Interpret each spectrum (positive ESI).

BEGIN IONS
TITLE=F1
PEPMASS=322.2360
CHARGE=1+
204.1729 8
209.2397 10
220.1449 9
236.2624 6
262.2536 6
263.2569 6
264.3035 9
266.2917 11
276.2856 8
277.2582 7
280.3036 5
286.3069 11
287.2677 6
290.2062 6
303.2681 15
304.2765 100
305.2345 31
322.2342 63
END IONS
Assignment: Tentative composition C19H32NO3+. Retention time: 706 s.

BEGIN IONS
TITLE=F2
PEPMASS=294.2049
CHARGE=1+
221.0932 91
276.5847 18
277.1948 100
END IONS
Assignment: Tentative composition C17H28NO3+. Some main peaks are unassigned, so the spectrum may be mixed. Retention time: 707 s.

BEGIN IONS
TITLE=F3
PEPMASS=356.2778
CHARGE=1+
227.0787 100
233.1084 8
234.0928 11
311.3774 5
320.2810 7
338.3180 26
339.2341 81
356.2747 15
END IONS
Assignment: Tentative composition C20H38NO4+. A better scan would help confirm this. Some main peaks are unassigned, so the spectrum may be mixed. Retention time: 711 s.

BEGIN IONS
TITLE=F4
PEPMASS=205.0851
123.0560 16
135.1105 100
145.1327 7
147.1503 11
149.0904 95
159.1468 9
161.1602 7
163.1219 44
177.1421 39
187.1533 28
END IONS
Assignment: Tentative composition C12H13O3+. A better scan would help confirm this. Some main peaks are unassigned, so the spectrum may be mixed. Retention time: 715 s.

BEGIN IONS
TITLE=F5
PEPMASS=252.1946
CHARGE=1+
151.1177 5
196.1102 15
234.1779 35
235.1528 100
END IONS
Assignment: Tentative composition C15H26NO2+. Some main peaks are unassigned, so the spectrum may be mixed. Retention time: 716 s.

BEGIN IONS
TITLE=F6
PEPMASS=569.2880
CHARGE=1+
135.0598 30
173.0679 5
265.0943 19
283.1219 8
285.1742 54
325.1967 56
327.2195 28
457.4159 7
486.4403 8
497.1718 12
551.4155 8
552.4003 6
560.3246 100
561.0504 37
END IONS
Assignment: Tentative composition C36H41O6+. A better scan would help confirm this. Some main peaks are unassigned, so the spectrum may be mixed. Retention time: 718 s.

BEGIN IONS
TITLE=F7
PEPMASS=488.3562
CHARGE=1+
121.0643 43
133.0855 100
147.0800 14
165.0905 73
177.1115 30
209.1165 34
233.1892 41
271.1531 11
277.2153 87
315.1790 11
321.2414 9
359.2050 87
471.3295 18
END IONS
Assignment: Likely CC(C)(C)CC(C)(C)c1ccc(OCCOCCOCCOCCOCCOCCO)cc1 (C26H46O7, [M+NH4]+). Confidence 0.73. Retention time: 720 s.
Ranked candidates for C26H46O7 [M+NH4]+: 73% CC(C)(C)CC(C)(C)c1ccc(OCCOCCOCCOCCOCCOCCO)cc1; 27% something else
Peak assignments: m/z 471.3295 C26H47O7+ (NH3 lost); m/z 359.2050 C18H31O7+ (*c1ccc(OCCOCCOCCOCCOCCOCCO)cc1); m/z 315.1790 C16H27O6+; m/z 271.1531 C14H23O5+; m/z 233.1892 C16H25O+ (*CCOc1ccc(C(C)(C)CC(C)(C)C)cc1); m/z 209.1165 C12H17O3+; m/z 165.0905 C10H13O2+; m/z 147.0800 C10H11O+; m/z 121.0643 C8H9O+

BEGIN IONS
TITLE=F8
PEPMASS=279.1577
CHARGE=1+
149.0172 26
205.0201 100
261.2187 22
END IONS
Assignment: The ion is C16H23O4+. A better scan would help confirm this. Some main peaks are unassigned, so the spectrum may be mixed. Retention time: 721 s.

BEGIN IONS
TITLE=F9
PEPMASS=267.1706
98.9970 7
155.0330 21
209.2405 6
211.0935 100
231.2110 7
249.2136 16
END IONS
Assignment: Tentative composition C12H28O4P+. A better scan would help confirm this. Some main peaks are unassigned, so the spectrum may be mixed. Retention time: 723 s.

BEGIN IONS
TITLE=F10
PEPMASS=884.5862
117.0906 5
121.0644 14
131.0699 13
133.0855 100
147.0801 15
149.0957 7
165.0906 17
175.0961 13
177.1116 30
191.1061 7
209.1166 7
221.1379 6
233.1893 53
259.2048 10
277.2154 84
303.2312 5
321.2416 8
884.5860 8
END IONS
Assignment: Likely formula C44H82O16 ([M+NH4]+, ion C44H86NO16+). Confidence 0.72. Retention time: 724 s.
Ranked candidates for C44H82O16 [M+NH4]+: 36% CC(C)(C)CC(C)(C)c1ccc(OCCOCCOCCOCCOCCOCCOCCOCCOCCOCCOCCOCCOCCOCCOCCO)cc1; 12% CCCCCCCCc1ccc(OCCOCCOCCOCCOCCOCCOCCOCCOCCOCCOCCOCCOCCOCCOCCO)cc1; 52% something else
Peak assignments: m/z 884.5860 precursor; m/z 321.2416 C20H33O3+; m/z 303.2312 C20H31O2+; m/z 277.2154 C18H29O2+; m/z 259.2048 C18H27O+; m/z 233.1893 C16H25O+; m/z 221.1379 C10H21O5+; m/z 209.1166 C12H17O3+; m/z 191.1061 C12H15O2+; m/z 177.1116 C8H17O4+; m/z 175.0961 C8H15O4+; m/z 165.0906 C10H13O2+; m/z 149.0957 C10H13O+; m/z 147.0801 C10H11O+; m/z 133.0855 C6H13O3+; m/z 131.0699 C6H11O3+; m/z 121.0644 C8H9O+; m/z 117.0906 C6H13O2+

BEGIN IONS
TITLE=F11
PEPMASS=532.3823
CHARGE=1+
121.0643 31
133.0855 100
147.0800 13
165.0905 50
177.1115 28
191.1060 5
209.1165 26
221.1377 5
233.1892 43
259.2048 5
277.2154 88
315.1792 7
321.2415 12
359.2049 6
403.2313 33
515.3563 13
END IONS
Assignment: Likely CC(C)(C)CC(C)(C)c1ccc(OCCOCCOCCOCCOCCOCCOCCO)cc1 (C28H50O8, [M+NH4]+). Confidence 0.74. Retention time: 727 s.
Ranked candidates for C28H50O8 [M+NH4]+: 74% CC(C)(C)CC(C)(C)c1ccc(OCCOCCOCCOCCOCCOCCOCCO)cc1; 26% something else
Peak assignments: m/z 515.3563 C28H51O8+ (NH3 lost); m/z 403.2313 C20H35O8+ (*c1ccc(OCCOCCOCCOCCOCCOCCOCCO)cc1); m/z 359.2049 C18H31O7+; m/z 315.1792 C16H27O6+; m/z 277.2154 C18H29O2+ (*CCOCCOc1ccc(C(C)(C)CC(C)(C)C)cc1); m/z 259.2048 C18H27O+; m/z 233.1892 C16H25O+ (*CCOc1ccc(C(C)(C)CC(C)(C)C)cc1); m/z 209.1165 C12H17O3+; m/z 191.1060 C12H15O2+; m/z 165.0905 C10H13O2+; m/z 147.0800 C10H11O+; m/z 121.0643 C8H9O+

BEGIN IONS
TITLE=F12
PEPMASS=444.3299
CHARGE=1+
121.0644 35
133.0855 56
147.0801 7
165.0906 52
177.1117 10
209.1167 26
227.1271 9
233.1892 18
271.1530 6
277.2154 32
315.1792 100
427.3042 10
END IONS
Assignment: Likely CC(C)(C)CC(C)(C)c1ccc(OCCOCCOCCOCCOCCO)cc1 (C24H42O6, [M+NH4]+). Confidence 0.71. Retention time: 728 s.
Ranked candidates for C24H42O6 [M+NH4]+: 71% CC(C)(C)CC(C)(C)c1ccc(OCCOCCOCCOCCOCCO)cc1; 4% CCCCCC(C)(C)c1ccc(OCCOCCOCCOCCOCCO)cc1; 25% something else
Peak assignments: m/z 427.3042 C24H43O6+ (NH3 lost); m/z 315.1792 C16H27O6+ (*c1ccc(OCCOCCOCCOCCOCCO)cc1); m/z 271.1530 C14H23O5+; m/z 233.1892 C16H25O+ (*CCOc1ccc(C(C)(C)CC(C)(C)C)cc1); m/z 227.1271 C12H19O4+; m/z 209.1167 C12H17O3+; m/z 165.0906 C10H13O2+; m/z 147.0801 C10H11O+; m/z 121.0644 C8H9O+

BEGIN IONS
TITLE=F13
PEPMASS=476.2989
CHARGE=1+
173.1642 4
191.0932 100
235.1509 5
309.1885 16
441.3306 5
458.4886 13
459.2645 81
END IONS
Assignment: The ion is C27H42NO6+. A better scan would help confirm this. Retention time: 730 s.

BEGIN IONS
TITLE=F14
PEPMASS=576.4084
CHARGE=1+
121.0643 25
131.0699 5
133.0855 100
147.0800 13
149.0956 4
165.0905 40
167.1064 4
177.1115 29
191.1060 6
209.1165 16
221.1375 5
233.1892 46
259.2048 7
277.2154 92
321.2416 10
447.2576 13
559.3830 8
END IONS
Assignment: [M+NH4]+ of C30H54O9; best candidate, uncertain: Anapoe-X-114, CC(C)(C)CC(C)(C)c1ccc(OCCOCCOCCOCCOCCOCCOCCOCCO)cc1. Class: Benzene and substituted derivatives. Confidence 0.61. Retention time: 732 s.
Ranked candidates for C30H54O9 [M+NH4]+: 61% Anapoe-X-114, CC(C)(C)CC(C)(C)c1ccc(OCCOCCOCCOCCOCCOCCOCCOCCO)cc1; 39% something else
Peak assignments: m/z 559.3830 C30H55O9+ (NH3 lost); m/z 447.2576 C22H39O9+; m/z 277.2154 C18H29O2+; m/z 259.2048 C18H27O+; m/z 233.1892 C16H25O+; m/z 221.1375 C10H21O5+; m/z 209.1165 C12H17O3+; m/z 191.1060 C12H15O2+; m/z 177.1115 C8H17O4+; m/z 167.1064 C10H15O2+; m/z 165.0905 C10H13O2+; m/z 149.0956 C10H13O+; m/z 147.0800 C10H11O+; m/z 133.0855 C6H13O3+; m/z 131.0699 C6H11O3+; m/z 121.0643 C8H9O+

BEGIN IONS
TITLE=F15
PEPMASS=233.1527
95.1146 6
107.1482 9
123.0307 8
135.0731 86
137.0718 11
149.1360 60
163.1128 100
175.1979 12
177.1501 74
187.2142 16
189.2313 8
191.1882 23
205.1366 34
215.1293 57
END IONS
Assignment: Tentative composition C15H21O2+. A better scan would help confirm this. Some main peaks are unassigned, so the spectrum may be mixed. Retention time: 733 s.

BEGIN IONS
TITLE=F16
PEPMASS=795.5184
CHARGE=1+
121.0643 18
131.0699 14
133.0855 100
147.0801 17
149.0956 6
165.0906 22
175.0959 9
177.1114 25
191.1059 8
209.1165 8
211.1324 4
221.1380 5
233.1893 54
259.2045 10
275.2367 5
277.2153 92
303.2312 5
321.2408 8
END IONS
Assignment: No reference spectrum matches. No formula scored well. Low-mass fragments fit 165.0906 C10H13O2+, 149.0956 C10H13O+, 133.0855 C6H13O3+, 131.0699 C6H11O3+, 121.0643 C8H9O+. Possible markers: 133.0855 (polyethylene glycol unit). Retention time: 741 s.

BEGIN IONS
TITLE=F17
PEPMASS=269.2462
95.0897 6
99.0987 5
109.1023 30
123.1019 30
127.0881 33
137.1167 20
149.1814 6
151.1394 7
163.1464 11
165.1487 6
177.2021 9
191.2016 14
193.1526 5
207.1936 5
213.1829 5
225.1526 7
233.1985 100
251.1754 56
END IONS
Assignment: The ion is C17H33O2+. A better scan would help confirm this. Some main peaks are unassigned, so the spectrum may be mixed. Retention time: 742 s.

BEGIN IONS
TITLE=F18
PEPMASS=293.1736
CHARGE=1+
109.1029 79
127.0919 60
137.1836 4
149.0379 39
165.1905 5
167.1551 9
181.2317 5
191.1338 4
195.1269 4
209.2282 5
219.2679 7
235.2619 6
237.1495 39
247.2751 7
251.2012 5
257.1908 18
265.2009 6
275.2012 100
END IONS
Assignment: The ion is C17H25O4+. A better scan would help confirm this. Some main peaks are unassigned, so the spectrum may be mixed. Retention time: 743 s.

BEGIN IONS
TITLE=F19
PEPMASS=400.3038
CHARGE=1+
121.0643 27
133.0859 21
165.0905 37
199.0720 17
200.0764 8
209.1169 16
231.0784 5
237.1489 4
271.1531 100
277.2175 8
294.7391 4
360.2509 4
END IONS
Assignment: Likely Triton X-45(n=4), CC(C)(C)CC(C)(C)c1ccc(OCCOCCOCCOCCO)cc1 (C22H38O5, [M+NH4]+). Confidence 0.72. Retention time: 745 s.
Ranked candidates for C22H38O5 [M+NH4]+: 72% Triton X-45(n=4), CC(C)(C)CC(C)(C)c1ccc(OCCOCCOCCOCCO)cc1; 4% CCCCCC(C)(C)c1ccc(OCCOCCOCCOCCO)cc1; 24% something else
Peak assignments: m/z 271.1531 C14H23O5+ (*c1ccc(OCCOCCOCCOCCO)cc1); m/z 209.1169 C12H17O3+; m/z 165.0905 C10H13O2+; m/z 121.0643 C8H9O+

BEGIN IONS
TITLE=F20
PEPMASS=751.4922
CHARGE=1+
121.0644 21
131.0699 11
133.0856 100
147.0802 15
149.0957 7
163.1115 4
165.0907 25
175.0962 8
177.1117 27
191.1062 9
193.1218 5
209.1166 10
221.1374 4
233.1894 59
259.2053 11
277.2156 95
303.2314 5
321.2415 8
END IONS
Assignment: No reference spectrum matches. Tentative formulas, best first: C37H71N2O13+ (97% of fragment height). Low-mass fragments fit 165.0907 C10H13O2+, 149.0957 C10H13O+, 133.0856 C6H13O3+, 131.0699 C6H11O3+, 121.0644 C8H9O+. Possible markers: 133.0856 (polyethylene glycol unit). Retention time: 747 s.

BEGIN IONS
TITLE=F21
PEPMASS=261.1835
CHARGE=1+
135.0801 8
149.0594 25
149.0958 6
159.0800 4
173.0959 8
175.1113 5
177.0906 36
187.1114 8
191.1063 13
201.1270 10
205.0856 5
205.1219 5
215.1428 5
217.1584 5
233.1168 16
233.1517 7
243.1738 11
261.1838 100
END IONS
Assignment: Likely formula C17H24O2 ([M+H]+, ion C17H25O2+). Confidence 0.85. Retention time: 749 s.
Peak assignments: m/z 261.1838 precursor; m/z 243.1738 C17H23O+ (H2O lost); m/z 217.1584 C15H21O+ (C2H4O lost); m/z 215.1428 C15H19O+ (C2H6O lost); m/z 205.1219 C13H17O2+ (C4H8 lost); m/z 201.1270 C14H17O+ (C3H8O lost); m/z 191.1063 C12H15O2+ (C5H10 lost); m/z 187.1114 C13H15O+ (C4H10O lost); m/z 177.0906 C11H13O2+ (C6H12 lost); m/z 175.1113 C12H15O+ (C5H10O lost); m/z 173.0959 C12H13O+ (C5H12O lost); m/z 159.0800 C11H11O+; m/z 149.0958 C10H13O+; m/z 149.0594 C9H9O2+; m/z 135.0801 C9H11O+

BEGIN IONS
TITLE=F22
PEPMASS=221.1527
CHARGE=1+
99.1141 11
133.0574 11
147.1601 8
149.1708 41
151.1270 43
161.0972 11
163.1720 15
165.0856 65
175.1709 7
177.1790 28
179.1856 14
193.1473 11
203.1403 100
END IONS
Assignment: The ion is C14H21O2+. A better scan would help confirm this. Some main peaks are unassigned, so the spectrum may be mixed. Retention time: 753 s.

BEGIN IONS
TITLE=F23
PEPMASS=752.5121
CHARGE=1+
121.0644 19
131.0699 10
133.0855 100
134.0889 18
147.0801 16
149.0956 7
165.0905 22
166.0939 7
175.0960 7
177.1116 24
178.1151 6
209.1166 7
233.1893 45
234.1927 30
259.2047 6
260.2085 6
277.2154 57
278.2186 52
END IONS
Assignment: [M+NH4]+ of C38H70O13; a weak lead is CC(C)(C)CC(C)(C)c1ccc(OCCOCCOCCOCCOCCOCCOCCOCCOCCOCCOCCOCCO)cc1 or something close to it. Confidence 0.52. Retention time: 754 s.
Ranked candidates for C38H70O13 [M+NH4]+: 29% CC(C)(C)CC(C)(C)c1ccc(OCCOCCOCCOCCOCCOCCOCCOCCOCCOCCOCCOCCO)cc1; 12% CCCCCCCCc1ccc(OCCOCCOCCOCCOCCOCCOCCOCCOCCOCCOCCOCCO)cc1; 59% something else
Peak assignments: m/z 277.2154 C18H29O2+; m/z 259.2047 C18H27O+; m/z 233.1893 C16H25O+; m/z 209.1166 C12H17O3+; m/z 177.1116 C8H17O4+; m/z 175.0960 C8H15O4+; m/z 165.0905 C10H13O2+; m/z 149.0956 C10H13O+; m/z 147.0801 C10H11O+; m/z 133.0855 C6H13O3+; m/z 131.0699 C6H11O3+; m/z 121.0644 C8H9O+

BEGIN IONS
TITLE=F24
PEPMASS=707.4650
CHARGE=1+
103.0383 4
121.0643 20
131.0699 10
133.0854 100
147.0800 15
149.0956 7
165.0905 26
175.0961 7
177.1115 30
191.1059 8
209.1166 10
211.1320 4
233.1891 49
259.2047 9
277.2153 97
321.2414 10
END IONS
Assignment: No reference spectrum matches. Tentative formulas, best first: C35H67N2O12+ (100% of fragment height); C47H63O5+ (98% of fragment height). Low-mass fragments fit 149.0956 C10H13O+, 133.0854 C6H13O3+, 131.0699 C6H11O3+, 121.0643 C8H9O+. Possible markers: 133.0854 (polyethylene glycol unit). Retention time: 756 s.

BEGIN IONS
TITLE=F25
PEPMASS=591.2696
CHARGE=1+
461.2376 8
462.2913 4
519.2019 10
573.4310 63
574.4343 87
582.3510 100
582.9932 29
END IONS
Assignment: Tentative composition C36H40NaO6+. Another ion of the same compound would help confirm this. Some main peaks are unassigned, so the spectrum may be mixed. Retention time: 761 s.

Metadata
Sample origin: Homo sapiens
Acquired on: LTQ Orbitrap Velos
Method: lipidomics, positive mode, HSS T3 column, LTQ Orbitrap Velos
Extract: MPLEx chloroform phase (lipids)
Treatment: icMERS-CoV infection
Time: 24 h
Material: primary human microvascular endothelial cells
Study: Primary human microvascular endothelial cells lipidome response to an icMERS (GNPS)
